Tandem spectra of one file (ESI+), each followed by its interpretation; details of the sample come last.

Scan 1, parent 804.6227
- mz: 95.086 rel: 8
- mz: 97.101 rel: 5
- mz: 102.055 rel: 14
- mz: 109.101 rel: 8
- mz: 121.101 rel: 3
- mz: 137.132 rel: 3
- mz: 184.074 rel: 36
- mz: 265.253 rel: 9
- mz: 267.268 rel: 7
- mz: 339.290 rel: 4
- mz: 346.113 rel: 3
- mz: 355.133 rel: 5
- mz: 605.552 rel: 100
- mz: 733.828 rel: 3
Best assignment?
Small ions: 109.101 C8H13+, 102.055 C4H8NO2+, 97.101 C7H13+, 95.086 C7H11+. No formula scored well. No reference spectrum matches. Observed at 1178 s.

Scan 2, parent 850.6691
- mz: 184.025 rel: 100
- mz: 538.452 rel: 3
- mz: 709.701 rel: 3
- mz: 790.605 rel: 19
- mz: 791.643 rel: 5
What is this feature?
Best ion formula, uncertain: C50H93NO7P+. This scan alone may not settle the call. Observed at 1391 s.

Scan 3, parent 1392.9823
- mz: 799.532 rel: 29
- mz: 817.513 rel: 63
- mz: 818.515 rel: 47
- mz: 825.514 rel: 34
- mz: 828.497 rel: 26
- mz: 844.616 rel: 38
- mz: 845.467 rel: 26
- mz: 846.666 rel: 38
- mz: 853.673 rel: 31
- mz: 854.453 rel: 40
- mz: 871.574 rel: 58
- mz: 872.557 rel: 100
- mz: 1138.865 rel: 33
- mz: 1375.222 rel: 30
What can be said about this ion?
Best ion formula, uncertain: C75H142NO17P2+. What was isolated is the M+2 isotope of that ion. Observed at 1483 s.

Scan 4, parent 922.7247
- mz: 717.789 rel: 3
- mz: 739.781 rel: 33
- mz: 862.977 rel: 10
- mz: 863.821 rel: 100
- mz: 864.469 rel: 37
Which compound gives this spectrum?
Best ion formula, uncertain: C52H102NNaO8P+. Another ion of the same compound would help confirm this. Some main peaks are unassigned, so the spectrum may be mixed. Observed at 1556 s.

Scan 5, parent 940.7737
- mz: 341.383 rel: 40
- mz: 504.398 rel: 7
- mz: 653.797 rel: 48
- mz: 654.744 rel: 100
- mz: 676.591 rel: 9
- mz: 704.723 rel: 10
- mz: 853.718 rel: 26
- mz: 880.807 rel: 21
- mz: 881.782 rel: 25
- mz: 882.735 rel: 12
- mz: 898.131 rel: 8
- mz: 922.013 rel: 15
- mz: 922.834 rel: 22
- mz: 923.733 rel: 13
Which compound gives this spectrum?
Best ion formula, uncertain: C55H107NO8P+. Observed at 1573 s.

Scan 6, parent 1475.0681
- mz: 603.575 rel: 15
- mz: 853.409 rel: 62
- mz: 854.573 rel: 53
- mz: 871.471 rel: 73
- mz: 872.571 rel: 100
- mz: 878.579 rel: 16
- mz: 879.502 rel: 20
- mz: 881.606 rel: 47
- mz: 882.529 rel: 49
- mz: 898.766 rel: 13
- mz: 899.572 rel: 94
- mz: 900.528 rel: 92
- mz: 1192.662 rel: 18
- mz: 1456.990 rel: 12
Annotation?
Best ion formula, uncertain: C81H154NO17P2+. This scan alone may not settle the call. Some main peaks are unassigned, so the spectrum may be mixed. Observed at 1576 s.

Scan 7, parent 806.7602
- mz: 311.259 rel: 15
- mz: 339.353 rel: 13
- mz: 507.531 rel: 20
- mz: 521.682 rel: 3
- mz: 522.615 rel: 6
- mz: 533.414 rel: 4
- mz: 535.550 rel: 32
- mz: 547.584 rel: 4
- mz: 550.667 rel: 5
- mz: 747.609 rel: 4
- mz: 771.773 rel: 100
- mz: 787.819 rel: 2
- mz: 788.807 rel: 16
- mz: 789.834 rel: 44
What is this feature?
Best ion formula, uncertain: C51H100NO5+. Some main peaks are unassigned, so the spectrum may be mixed. Observed at 1662 s.

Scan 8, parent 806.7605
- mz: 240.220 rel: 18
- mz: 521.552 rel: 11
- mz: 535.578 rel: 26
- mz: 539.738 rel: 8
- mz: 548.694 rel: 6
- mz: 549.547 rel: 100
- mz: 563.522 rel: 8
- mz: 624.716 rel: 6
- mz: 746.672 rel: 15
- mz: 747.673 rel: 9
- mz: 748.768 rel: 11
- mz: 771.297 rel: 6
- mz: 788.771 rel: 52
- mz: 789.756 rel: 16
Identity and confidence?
Best ion formula, uncertain: C51H100NO5+. Observed at 1707 s.

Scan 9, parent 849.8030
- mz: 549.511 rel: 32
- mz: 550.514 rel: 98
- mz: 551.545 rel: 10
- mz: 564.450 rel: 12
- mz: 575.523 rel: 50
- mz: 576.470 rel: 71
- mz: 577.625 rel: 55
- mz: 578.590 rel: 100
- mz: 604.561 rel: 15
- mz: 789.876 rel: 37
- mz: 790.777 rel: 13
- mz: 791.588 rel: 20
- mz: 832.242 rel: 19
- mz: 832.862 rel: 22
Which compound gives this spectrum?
Best ion formula, uncertain: C53H105N2O5+. Another ion of the same compound would help confirm this. Observed at 1716 s.

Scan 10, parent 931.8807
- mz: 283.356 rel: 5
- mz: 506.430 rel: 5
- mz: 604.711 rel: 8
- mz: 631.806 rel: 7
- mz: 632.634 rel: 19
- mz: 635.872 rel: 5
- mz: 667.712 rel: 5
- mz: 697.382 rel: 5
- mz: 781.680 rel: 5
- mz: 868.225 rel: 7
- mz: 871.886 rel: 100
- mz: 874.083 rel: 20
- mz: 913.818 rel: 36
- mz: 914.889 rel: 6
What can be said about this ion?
Best ion formula, uncertain: C59H115N2O5+. Another ion of the same compound would help confirm this. Observed at 1764 s.

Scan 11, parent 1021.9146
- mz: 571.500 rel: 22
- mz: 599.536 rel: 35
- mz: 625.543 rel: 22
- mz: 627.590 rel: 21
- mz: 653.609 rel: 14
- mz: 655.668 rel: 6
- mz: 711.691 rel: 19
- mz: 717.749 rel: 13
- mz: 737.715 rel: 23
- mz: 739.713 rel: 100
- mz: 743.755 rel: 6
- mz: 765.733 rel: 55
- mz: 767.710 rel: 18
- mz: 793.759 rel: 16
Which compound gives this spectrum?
The ion is C65H122NaO6+. Another ion of the same compound would help confirm this. Observed at 1828 s.

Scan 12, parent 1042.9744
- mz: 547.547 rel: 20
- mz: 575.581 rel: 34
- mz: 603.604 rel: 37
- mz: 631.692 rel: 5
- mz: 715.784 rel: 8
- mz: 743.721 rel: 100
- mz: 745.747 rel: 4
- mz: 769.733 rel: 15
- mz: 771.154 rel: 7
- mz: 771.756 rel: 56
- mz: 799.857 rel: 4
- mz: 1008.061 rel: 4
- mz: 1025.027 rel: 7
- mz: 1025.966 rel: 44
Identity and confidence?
Best ion formula, uncertain: C67H128NO6+. Observed at 1828 s.

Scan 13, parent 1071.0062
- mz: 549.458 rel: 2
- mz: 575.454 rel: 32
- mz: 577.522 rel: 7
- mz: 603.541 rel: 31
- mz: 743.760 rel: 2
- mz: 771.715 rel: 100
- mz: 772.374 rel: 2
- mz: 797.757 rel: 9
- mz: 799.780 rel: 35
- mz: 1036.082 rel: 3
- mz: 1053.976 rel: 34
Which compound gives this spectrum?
The ion is C69H132NO6+. Observed at 1856 s.

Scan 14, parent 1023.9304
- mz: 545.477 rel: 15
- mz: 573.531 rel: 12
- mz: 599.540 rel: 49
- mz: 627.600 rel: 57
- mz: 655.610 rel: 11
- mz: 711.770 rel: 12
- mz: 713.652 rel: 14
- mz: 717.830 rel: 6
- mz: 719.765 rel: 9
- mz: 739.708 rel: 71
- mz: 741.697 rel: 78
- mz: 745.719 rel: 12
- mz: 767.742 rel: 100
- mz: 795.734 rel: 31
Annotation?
Best ion formula, uncertain: C65H124NaO6+. Another ion of the same compound would help confirm this. Observed at 1866 s.

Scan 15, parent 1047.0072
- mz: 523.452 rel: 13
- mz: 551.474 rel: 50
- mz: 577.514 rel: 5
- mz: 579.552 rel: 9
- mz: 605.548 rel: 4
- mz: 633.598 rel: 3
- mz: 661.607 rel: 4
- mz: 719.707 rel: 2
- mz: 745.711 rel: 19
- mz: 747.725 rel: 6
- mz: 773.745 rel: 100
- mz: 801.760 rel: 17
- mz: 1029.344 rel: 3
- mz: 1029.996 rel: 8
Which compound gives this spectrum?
The ion is C67H132NO6+. Observed at 1897 s.

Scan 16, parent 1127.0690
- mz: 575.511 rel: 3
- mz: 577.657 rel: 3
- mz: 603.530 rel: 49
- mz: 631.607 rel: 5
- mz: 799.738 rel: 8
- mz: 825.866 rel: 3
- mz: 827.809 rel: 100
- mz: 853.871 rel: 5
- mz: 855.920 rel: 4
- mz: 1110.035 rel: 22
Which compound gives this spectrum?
Likely formula C73H136O6 ([M+NH4]+, ion C73H140NO6+). Class: Glycerolipids. Confidence 0.83. Observed at 1925 s.
Annotated peaks: 827.809: C52H107O6+

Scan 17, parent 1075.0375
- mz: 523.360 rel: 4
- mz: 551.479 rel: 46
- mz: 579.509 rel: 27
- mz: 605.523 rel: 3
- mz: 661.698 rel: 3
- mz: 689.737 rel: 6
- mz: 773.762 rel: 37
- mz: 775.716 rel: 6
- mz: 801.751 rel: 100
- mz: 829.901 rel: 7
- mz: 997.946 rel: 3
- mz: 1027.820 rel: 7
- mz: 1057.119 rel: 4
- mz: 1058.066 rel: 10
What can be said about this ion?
Best ion formula, uncertain: C69H136NO6+. Observed at 1935 s.

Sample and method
Sample origin: Homo sapiens
Mass spectrometer: LTQ Orbitrap Velos
Preparation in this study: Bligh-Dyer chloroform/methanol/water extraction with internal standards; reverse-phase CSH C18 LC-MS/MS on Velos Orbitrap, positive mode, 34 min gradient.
Run details: strain: HEK293T; treatment: viral protein orf9b plasmid; material: cells; time: 48 h
Data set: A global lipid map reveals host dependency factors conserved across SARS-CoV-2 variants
